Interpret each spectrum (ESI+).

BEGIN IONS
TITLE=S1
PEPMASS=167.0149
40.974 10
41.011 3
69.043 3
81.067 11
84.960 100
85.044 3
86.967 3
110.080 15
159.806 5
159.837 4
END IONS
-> Likely inorganic or metal-containing ion. RT 12.7 min.

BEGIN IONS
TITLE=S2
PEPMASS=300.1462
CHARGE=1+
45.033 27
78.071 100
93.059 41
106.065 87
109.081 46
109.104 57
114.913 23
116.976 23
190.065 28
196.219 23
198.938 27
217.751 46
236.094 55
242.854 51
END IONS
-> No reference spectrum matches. No formula scored well. Small ions: 106.065 C7H8N+, 45.033 C2H5O+. RT 13.1 min.

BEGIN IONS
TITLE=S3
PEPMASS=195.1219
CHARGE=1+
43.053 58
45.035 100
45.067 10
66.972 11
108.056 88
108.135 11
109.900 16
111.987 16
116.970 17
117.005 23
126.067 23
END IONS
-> Best ion formula, uncertain: C11H16NO2+. The selected precursor is its M+1 isotope peak. RT 13.7 min.

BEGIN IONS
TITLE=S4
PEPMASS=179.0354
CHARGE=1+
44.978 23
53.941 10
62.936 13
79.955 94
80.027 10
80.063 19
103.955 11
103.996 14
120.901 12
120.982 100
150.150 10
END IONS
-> Likely inorganic or metal-containing ion. RT 13.8 min.

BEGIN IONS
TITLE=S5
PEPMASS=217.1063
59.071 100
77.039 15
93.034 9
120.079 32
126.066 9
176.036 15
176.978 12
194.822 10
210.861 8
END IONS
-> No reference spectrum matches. No formula scored well. Small ions: 77.039 C6H5+. RT 12.7 min.

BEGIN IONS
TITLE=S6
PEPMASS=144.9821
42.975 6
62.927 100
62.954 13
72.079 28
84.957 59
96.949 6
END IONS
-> Likely inorganic or metal-containing ion. This scan alone may not settle the call. RT 12.7 min.

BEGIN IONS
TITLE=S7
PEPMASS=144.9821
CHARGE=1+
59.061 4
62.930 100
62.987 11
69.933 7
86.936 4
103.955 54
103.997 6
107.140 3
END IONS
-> Likely inorganic or metal-containing ion. This scan alone may not settle the call. RT 13.9 min.

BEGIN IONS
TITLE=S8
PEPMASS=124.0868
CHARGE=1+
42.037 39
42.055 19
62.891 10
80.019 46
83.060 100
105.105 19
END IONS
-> The ion is C6H10N3+. Much of the strong signal is not assigned to this ion. RT 13.7 min.

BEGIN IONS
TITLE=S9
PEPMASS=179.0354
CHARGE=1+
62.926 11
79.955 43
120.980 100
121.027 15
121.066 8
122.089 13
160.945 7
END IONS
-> Likely inorganic or metal-containing ion. RT 13.3 min.

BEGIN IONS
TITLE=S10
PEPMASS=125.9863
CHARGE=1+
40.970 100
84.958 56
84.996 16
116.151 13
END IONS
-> Likely inorganic or metal-containing ion. RT 12.8 min.

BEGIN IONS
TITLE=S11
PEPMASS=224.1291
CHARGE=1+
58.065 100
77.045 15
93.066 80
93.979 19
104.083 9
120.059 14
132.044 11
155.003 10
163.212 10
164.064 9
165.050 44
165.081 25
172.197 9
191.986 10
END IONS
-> Best ion formula, uncertain: C12H18NO3+. This scan alone may not settle the call. Much of the strong signal is not assigned to this ion. RT 12.9 min.

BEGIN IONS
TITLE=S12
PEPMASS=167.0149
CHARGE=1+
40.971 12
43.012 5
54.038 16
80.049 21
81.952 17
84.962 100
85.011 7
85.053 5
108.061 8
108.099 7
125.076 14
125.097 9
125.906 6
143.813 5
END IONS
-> Likely inorganic or metal-containing ion. This scan alone may not settle the call. RT 13.8 min.

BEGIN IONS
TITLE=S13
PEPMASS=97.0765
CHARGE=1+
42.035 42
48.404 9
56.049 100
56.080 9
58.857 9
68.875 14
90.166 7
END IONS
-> Best ion formula, uncertain: C5H9N2+. This scan alone may not settle the call. RT 13.1 min.
Peak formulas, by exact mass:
- 42.035 = C2H4N+ (C3H5N lost)
- 56.049 = C3H6N+ (C2H3N lost)

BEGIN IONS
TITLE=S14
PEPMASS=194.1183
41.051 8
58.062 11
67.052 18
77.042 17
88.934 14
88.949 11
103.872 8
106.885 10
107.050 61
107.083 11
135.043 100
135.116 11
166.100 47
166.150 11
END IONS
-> The ion is C11H16NO2+. RT 13.5 min.

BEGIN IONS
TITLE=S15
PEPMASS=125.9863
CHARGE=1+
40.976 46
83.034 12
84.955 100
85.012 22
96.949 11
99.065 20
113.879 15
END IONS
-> Likely inorganic or metal-containing ion. RT 13.5 min.

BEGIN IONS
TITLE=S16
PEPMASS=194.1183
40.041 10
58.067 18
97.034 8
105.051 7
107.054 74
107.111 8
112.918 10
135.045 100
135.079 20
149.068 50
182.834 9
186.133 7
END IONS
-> Best ion formula, uncertain: C11H16NO2+. Much of the strong signal is not assigned to this ion. RT 13.1 min.

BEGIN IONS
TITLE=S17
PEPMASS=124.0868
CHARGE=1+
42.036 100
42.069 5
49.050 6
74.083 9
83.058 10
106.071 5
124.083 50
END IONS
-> Best ion formula, uncertain: C6H10N3+. Much of the strong signal is not assigned to this ion. RT 13.0 min.

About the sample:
Species: Arabidopsis thaliana
Run details: method: Q-TOF positive MS/MS; genotype: transgenic line 133 (introduced gene)
Study: Metabolomics Workbench ST000320 - GNPS - Single treatment gene impact on Arabidopsis metabolites
